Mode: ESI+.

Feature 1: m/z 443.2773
+++, 33-100% | 103.075 [C5H11O2+], 131.107 [C7H15O2+], 201.052 [C5H14O6P+]
+, 0-8% | 81.070, 119.086, 125.000, 331.152, 385.178, 443.283
Best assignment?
Tentative composition C20H44O8P+. Estimated probability 0.54. Retention time: 614 s.

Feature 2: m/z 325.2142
+++, 33-100% | 131.107 [C7H15O2+ loss of C8H19O3P], 213.089 [C7H18O5P+ loss of C8H16]
++, 8-33% | 82.989 [H4O3P+]
+, 0-8% | 81.070, 83.086, 85.065, 93.070, 95.085, 99.081, 107.086, 109.101, 113.060, 119.085, 121.101, 123.021 [C3H8O3P+], 123.080, 123.117, 133.101, 135.081, 135.117, 141.031, 145.102, 147.117, 149.132, 163.052, 209.117, 237.111, 269.138, 272.208, 279.174, 293.212, 307.170, 307.231, 325.217 [precursor]
What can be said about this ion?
Tentative composition C15H34O5P+. Estimated probability 0.78. Retention time: 613 s.

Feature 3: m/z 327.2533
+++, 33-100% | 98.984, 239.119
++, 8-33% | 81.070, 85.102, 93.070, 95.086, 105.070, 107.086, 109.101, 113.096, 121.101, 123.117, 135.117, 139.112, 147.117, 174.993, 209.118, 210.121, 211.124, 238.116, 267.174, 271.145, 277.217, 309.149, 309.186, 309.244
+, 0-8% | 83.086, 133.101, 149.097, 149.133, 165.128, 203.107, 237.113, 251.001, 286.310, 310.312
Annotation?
Composition C19H35O4+; not identified further. A better scan would help confirm this. Some main peaks are unassigned, so the spectrum may be mixed. Retention time: 610 s.

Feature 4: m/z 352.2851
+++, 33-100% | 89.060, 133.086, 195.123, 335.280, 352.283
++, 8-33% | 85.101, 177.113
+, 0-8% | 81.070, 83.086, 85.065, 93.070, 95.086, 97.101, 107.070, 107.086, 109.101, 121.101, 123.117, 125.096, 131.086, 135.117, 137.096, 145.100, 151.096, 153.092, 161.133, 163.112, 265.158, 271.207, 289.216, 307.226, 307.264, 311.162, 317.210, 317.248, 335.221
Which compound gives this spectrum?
Low-mass fragments fit 133.086 C6H13O3+, 107.086 C8H11+, 107.070 C4H11O3+, 95.086 C7H11+, 89.060 C4H9O2+, 85.101 C6H13+, 85.065 C5H9O+, 83.086 C6H11+, 81.070 C6H9+. Retention time: 615 s.

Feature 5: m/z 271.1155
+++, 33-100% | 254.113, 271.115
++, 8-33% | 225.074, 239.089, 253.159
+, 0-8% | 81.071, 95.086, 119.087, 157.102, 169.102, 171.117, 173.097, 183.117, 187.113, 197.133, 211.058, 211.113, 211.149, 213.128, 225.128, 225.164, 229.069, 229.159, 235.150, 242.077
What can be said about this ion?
Formula candidates: C17H19OS+, score 0.59. If C17H19OS+: fragment formulas: 239.089 C16H15S+, 225.074 C15H13S+, 211.149 C16H19+. Precursor loses CH4O to 239.089, C2H6O to 225.074. Retention time: 609 s.

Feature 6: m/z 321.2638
+++, 33-100% | 89.060, 133.086
++, 8-33% | 85.101 [C6H13+], 195.123 [C8H19O5+ loss of C9H18]
+, 0-8% | 81.070, 83.086, 85.065, 87.044, 93.070, 95.086, 105.070, 107.070 [C4H11O3+], 107.086, 109.101, 119.086, 121.101, 123.117, 127.148, 135.117, 137.096, 145.101, 147.117, 151.097 [C6H15O4+ loss of C11H22O], 159.117, 171.175, 175.149, 177.112, 191.143, 215.201, 219.138, 261.186, 289.219, 303.196, 303.233
Which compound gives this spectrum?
[M+H]+ of C17H36O5; a weak lead is 2-[2-[2-(2-nonoxyethoxy)ethoxy]ethoxy]ethanol, CCCCCCCCCOCCOCCOCCOCCO or something close to it. Likely class: Organooxygen compounds. Estimated probability 0.51. Retention time: 607 s.
Possible structures for C17H36O5 [M+H]+ (probability): 2-[2-[2-(2-nonoxyethoxy)ethoxy]ethoxy]ethanol, CCCCCCCCCOCCOCCOCCOCCO: 0.20; not listed: 0.80

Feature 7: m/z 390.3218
+++, 33-100% | 95.086 [C7H11+], 101.060 [C5H9O2+], 111.044 [C6H7O2+], 129.055 [C6H9O3+], 147.066 [C6H11O4+], 165.091 [C10H13O2+], 183.102 [C10H15O3+], 191.180 [C14H23+ loss of C7H21NO5], 209.191 [C14H25O+ loss of C7H19NO4], 227.201 [C14H27O2+ loss of C7H17NO3], 277.217 [C18H29O2+ loss of C3H15NO3], 309.244 [C19H33O3+ loss of C2H11NO2]
++, 8-33% | 81.070 [C6H9+], 83.050 [C5H7O+], 85.101 [C6H13+], 93.070 [C7H9+], 107.086 [C8H11+], 109.101 [C8H13+], 113.096 [C7H13O+], 121.101 [C9H13+], 123.081 [C8H11O+], 123.117 [C9H15+], 125.060 [C7H9O2+], 125.096 [C8H13O+], 133.102 [C10H13+], 135.117 [C10H15+], 139.112 [C9H15O+], 147.081 [C10H11O+], 147.117 [C11H15+], 149.097 [C10H13O+], 157.123 [C9H17O2+], 167.107 [C10H15O2+], 295.228 [C18H31O3+ loss of C3H13NO2], 327.196, 355.230, 373.241
Identity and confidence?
C21H44NO5+; most likely C21H40O5 as [M+NH4]+. No structure assigned. Estimated probability 0.81. Retention time: 610 s.

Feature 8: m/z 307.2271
+++, 33-100% | 81.070 [C6H9+], 85.065 [C5H9O+], 95.086 [C7H11+], 107.086 [C8H11+], 109.101 [C8H13+ loss of C11H18O3], 121.101 [C9H13+ loss of C10H18O3], 135.117 [C10H15+ loss of C9H16O3], 145.101 [C11H13+ loss of C8H18O3], 177.164 [C13H21+ loss of C6H10O3], 265.159, 271.206 [C19H27O+ loss of 2 H2O], 289.216 [C19H29O2+ loss of H2O], 307.226 [precursor]
++, 8-33% | 93.070 [C7H9+], 105.070 [C8H9+], 113.060 [C6H9O2+ loss of C13H22O], 119.086 [C9H11+ loss of C10H20O3], 123.080 [C8H11O+ loss of C11H20O2], 123.117 [C9H15+ loss of C10H16O3], 131.086 [C10H11+ loss of C9H20O3], 133.101 [C10H13+ loss of C9H18O3], 135.081 [C9H11O+ loss of C10H20O2], 137.096 [C9H13O+ loss of C10H18O2], 147.117 [C11H15+ loss of C8H16O3], 149.096 [C10H13O+ loss of C9H18O2], 159.117 [C12H15+ loss of C7H16O3], 161.133 [C12H17+ loss of C7H14O3], 163.112 [C11H15O+ loss of C8H16O2], 173.133 [C13H17+ loss of C6H14O3], 187.148 [C14H19+ loss of C5H12O3], 213.163, 229.195 [C17H25+ loss of C2H6O3], 231.175 [C16H23O+ loss of C3H8O2], 243.212 [C18H27+ loss of CH2O2 + H2O], 261.221 [C18H29O+ loss of CH2O2], 289.124
Which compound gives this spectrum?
Composition C19H31O3+; not identified further. Estimated probability 1.00. Retention time: 615 s.

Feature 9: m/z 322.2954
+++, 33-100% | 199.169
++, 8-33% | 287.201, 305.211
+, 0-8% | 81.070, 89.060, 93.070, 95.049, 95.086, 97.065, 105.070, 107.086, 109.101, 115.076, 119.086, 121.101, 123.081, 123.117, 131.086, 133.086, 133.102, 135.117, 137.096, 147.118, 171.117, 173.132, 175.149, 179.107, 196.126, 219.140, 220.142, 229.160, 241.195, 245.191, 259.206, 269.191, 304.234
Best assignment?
Low-mass fragments fit 95.086 C7H11+, 89.060 C4H9O2+. Retention time: 608 s.

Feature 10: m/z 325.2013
+++, 33-100% | 131.107 [C7H15O2+ loss of C11H14O3], 213.089
++, 8-33% | 82.989
+, 0-8% | 81.070, 99.081, 123.021, 141.031, 145.101, 146.105, 149.118, 163.052, 181.063, 209.117 [C12H17O3+ loss of C6H12O2], 218.126, 237.112 [C13H17O4+ loss of C5H12O], 269.138
Best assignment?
C18H29O5+; most likely C18H28O5 as [M+H]+. No structure assigned. A better scan would help confirm this. Estimated probability 0.84. Retention time: 612 s.

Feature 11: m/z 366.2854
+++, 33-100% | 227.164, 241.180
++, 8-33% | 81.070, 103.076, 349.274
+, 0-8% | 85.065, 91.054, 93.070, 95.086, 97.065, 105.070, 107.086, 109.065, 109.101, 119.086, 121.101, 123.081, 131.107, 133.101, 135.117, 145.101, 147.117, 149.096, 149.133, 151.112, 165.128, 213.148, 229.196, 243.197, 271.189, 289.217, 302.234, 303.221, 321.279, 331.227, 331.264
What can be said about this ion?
Low-mass fragments fit 147.117 C11H15+, 131.107 C7H15O2+, 121.101 C9H13+, 109.101 C8H13+, 103.076 C5H11O2+, 95.086 C7H11+, 81.070 C6H9+. Retention time: 614 s.

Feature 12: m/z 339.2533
+++, 33-100% | 95.049 [C6H7O+], 220.112
++, 8-33% | 81.070 [C6H9+], 92.050, 93.070 [C7H9+], 95.086 [C7H11+], 105.070 [C8H9+], 107.085 [C8H11+], 109.101 [C8H13+], 113.060 [C6H9O2+], 119.085 [C9H11+], 121.101 [C9H13+], 123.117 [C9H15+], 135.117 [C10H15+], 147.117 [C11H15+ loss of C9H20O4], 221.154 [C14H21O2+ loss of C6H14O2], 246.092, 304.236, 321.184
+, 0-8% | 83.086 [C6H11+], 109.065 [C7H9O+], 123.080 [C8H11O+], 133.101 [C10H13+], 142.065, 145.101 [C11H13+ loss of C9H22O4], 151.113 [C10H15O+ loss of C10H20O3], 159.117 [C12H15+ loss of C8H20O4], 161.132 [C12H17+ loss of C8H18O4], 163.112 [C11H15O+ loss of C9H20O3], 185.132 [C14H17+ loss of C6H18O4], 203.143, 205.089, 239.165 [C14H23O3+ loss of C6H12O], 258.229, 265.160, 321.244
What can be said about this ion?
C20H35O4+; most likely C20H34O4 as [M+H]+. No structure assigned. Estimated probability 0.78. Retention time: 615 s.

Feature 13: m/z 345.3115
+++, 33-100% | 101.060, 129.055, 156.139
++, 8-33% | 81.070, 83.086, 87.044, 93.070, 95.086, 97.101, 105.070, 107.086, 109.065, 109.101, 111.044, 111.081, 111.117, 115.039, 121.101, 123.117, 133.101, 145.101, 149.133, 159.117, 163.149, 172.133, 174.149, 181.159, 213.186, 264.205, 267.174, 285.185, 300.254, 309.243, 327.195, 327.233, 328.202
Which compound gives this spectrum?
Formula candidates: C19H41N2O3+, score 0.56. If right, neutral C19H40N2O3, [M+H]+. If C19H41N2O3+: fragment formulas: 300.254 C17H34NO3+, 213.186 C13H25O2+, 181.159 C12H21O+, 174.149 C9H20NO2+, 172.133 C9H18NO2+, 163.149 C12H19+, 159.117 C12H15+, 156.139 C9H18NO+, 149.133 C11H17+, 145.101 C11H13+, 133.101 C10H13+, 129.055 C6H9O3+, 123.117 C9H15+, 121.101 C9H13+, 115.039 C5H7O3+, 111.117 C8H15+, 111.081 C7H11O+, 111.044 C6H7O2+, 109.101 C8H13+, 109.065 C7H9O+, 107.086 C8H11+, 105.070 C8H9+, 101.060 C5H9O2+, 97.101 C7H13+, 95.086 C7H11+, 93.070 C7H9+, 87.044 C4H7O2+, 83.086 C6H11+, 81.070 C6H9+. Precursor loses C2H7N to 300.254. Retention time: 607 s.

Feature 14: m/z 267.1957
+++, 33-100% | 139.076 [C8H11O2+ loss of C8H16O], 149.060, 207.117, 221.133, 235.169 [C15H23O2+ loss of CH4O]
++, 8-33% | 81.070 [C6H9+ loss of C10H18O3], 93.070 [C7H9+ loss of C9H18O3], 95.086 [C7H11+ loss of C9H16O3], 105.034 [C7H5O+ loss of C9H22O2], 107.086 [C8H11+ loss of C8H16O3], 109.101 [C8H13+ loss of C8H14O3], 111.081 [C7H11O+ loss of C9H16O2], 113.060 [C6H9O2+ loss of C10H18O], 121.101 [C9H13+ loss of C7H14O3], 123.080 [C8H11O+ loss of C8H16O2], 123.117 [C9H15+ loss of C7H12O3], 133.101 [C10H13+ loss of C6H14O3], 135.117 [C10H15+ loss of C6H12O3], 147.117 [C11H15+ loss of C5H12O3], 149.133 [C11H17+ loss of C5H10O3], 189.164 [C14H21+ loss of C2H6O3], 193.102, 207.174 [C14H23O+ loss of C2H4O2], 249.128, 249.186 [C16H25O2+ loss of H2O], 267.197 [precursor]
+, 0-8% | 83.086 [C6H11+ loss of C10H16O3], 85.065 [C5H9O+ loss of C11H18O2], 105.070 [C8H9+ loss of C8H18O3], 109.065 [C7H9O+ loss of C9H18O2], 111.117 [C8H15+ loss of C8H12O3], 119.086 [C9H11+ loss of C7H16O3], 137.096 [C9H13O+ loss of C7H14O2], 153.091 [C9H13O2+ loss of C7H14O], 217.159 [C15H21O+ loss of CH6O2], 239.143
Best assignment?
C16H27O3+; most likely C16H26O3 as [M+H]+. No structure assigned. Estimated probability 0.92. Retention time: 613 s.

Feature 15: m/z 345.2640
+++, 33-100% | 85.101 [C6H13+], 95.086 [C7H11+], 113.096 [C7H13O+], 121.101 [C9H13+], 139.112 [C9H15O+], 165.128 [C11H17O+ loss of C8H20O4], 277.217 [C18H29O2+ loss of CH8O3], 295.227 [C18H31O3+ loss of CH6O2], 309.243 [C19H33O3+ loss of 2 H2O]
++, 8-33% | 79.054 [C6H7+], 81.070 [C6H9+], 83.086 [C6H11+], 93.070 [C7H9+], 97.101 [C7H13+], 99.081 [C6H11O+], 105.070 [C8H9+], 107.086 [C8H11+], 109.101 [C8H13+], 119.086 [C9H11+], 123.117 [C9H15+], 125.096 [C8H13O+], 131.086 [C10H11+], 133.101 [C10H13+], 135.117 [C10H15+], 147.117 [C11H15+ loss of C8H22O5], 149.096 [C10H13O+ loss of C9H24O4], 155.107 [C9H15O2+ loss of C10H22O3], 157.122 [C9H17O2+ loss of C10H20O3], 161.133 [C12H17+ loss of C7H20O5], 167.107 [C10H15O2+ loss of C9H22O3], 183.138 [C11H19O2+ loss of C8H18O3], 185.117 [C10H17O3+ loss of C9H20O2], 193.122, 217.144 [C11H21O4+ loss of C8H16O], 259.206 [C18H27O+ loss of CH10O4], 291.232 [C19H31O2+ loss of 3 H2O]
Best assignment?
A weak lead: FA 18:1;O3 methyl ester, C19H36O5, [M+H]+. Estimated probability 0.54. Retention time: 609 s.

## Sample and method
Source given for the study: environmental samples
Instrument: Q Exactive
Setting: coral reef
Material: reef water dissolved organic matter
Dataset: Moorea2021 Diel PearlJam Recharge
Tags: Coral reefs, DOM
